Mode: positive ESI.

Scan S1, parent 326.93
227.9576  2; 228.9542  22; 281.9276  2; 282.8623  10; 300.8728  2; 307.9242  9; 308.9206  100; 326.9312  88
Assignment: Likely inorganic or metal-containing ion. It comes off at 6.5 min.

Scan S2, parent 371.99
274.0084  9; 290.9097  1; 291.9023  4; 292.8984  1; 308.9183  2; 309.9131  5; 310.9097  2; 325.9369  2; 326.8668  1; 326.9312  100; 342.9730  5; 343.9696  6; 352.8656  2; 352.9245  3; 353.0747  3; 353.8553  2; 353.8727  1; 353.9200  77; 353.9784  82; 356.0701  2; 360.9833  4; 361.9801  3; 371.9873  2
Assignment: Likely inorganic or metal-containing ion. It comes off at 6.5 min.

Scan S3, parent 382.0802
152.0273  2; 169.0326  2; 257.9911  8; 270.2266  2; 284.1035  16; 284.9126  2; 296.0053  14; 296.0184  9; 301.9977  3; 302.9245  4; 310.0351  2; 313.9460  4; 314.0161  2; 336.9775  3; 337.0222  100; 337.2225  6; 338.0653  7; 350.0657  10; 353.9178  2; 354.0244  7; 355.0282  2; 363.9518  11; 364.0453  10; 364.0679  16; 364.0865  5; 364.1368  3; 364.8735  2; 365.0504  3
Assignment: Unknown. It comes off at 6.5 min.

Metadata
Source given for the study: environmental samples
Acquired on: LTQ Orbitrap Velos Pro
Time: day 7
Treatment: DBNPA biocide
Material: stream water
Health: hydraulic fracturing impacted
Setting: Alex Branch stream
Microcosm type: biotic
Dataset: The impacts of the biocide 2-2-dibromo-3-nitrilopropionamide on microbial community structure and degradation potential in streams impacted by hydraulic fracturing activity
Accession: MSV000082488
